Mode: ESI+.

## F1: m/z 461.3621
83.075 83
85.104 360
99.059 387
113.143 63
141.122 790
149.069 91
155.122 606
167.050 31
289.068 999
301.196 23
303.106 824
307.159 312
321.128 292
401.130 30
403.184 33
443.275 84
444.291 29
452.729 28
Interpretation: The ion is C29H49O4+. A better scan would help confirm this. Some main peaks are unassigned, so the spectrum may be mixed. It comes off at 21.9 min.

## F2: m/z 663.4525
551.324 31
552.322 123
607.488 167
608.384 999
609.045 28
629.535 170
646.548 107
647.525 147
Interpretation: The ion is C42H64O4P+. A better scan would help confirm this. Some main peaks are unassigned, so the spectrum may be mixed. It comes off at 22.0 min.

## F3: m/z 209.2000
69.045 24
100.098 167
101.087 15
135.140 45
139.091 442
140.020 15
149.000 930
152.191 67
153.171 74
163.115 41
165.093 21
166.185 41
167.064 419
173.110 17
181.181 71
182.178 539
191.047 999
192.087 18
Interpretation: Ion formula probably C13H25N2+. A better scan would help confirm this. Some main peaks are unassigned, so the spectrum may be mixed. It comes off at 22.4 min.

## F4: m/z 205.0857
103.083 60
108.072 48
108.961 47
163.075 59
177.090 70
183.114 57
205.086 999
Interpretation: Ion formula probably C12H13O3+. It comes off at 22.4 min.

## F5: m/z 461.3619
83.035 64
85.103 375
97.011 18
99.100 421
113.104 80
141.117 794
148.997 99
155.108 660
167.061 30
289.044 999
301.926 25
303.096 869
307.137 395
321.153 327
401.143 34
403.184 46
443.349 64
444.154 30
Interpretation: Ion formula probably C29H49O4+. A better scan would help confirm this. Some main peaks are unassigned, so the spectrum may be mixed. It comes off at 22.6 min.

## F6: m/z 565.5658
281.295 261 C18H37N2+
282.279 986 C18H36NO+
299.306 424 C18H39N2O+
309.327 256 C20H41N2+
310.310 999 C20H40NO+
327.337 438 C20H43N2O+
547.554 12
565.567 42 precursor
Interpretation: Likely N-[2-(hexadecanoylamino)ethyl]octadecanamide, CCCCCCCCCCCCCCCCCC(=O)NCCNC(=O)CCCCCCCCCCCCCCC or a close isomer (C36H72N2O2, [M+H]+). Class: Fatty Acyls. It comes off at 22.8 min.
Ranked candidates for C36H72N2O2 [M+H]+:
  N-[2-(hexadecanoylamino)ethyl]octadecanamide, CCCCCCCCCCCCCCCCCC(=O)NCCNC(=O)CCCCCCCCCCCCCCC (0.73)
  not listed (0.27)

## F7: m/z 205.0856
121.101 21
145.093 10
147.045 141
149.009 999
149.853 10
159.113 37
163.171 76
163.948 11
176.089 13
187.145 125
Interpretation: The ion is C12H13O3+. A better scan would help confirm this. Some main peaks are unassigned, so the spectrum may be mixed. It comes off at 23.0 min.

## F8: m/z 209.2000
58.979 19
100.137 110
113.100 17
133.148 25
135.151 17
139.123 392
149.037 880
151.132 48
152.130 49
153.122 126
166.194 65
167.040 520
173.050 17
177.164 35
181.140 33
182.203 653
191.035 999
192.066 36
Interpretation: Ion formula probably C13H25N2+. A better scan would help confirm this. Some main peaks are unassigned, so the spectrum may be mixed. It comes off at 23.2 min.

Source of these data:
Acquired on: LTQ Velos ETD
Run type: blank
Method: LC-MS/MS lipidomics, positive mode
Project: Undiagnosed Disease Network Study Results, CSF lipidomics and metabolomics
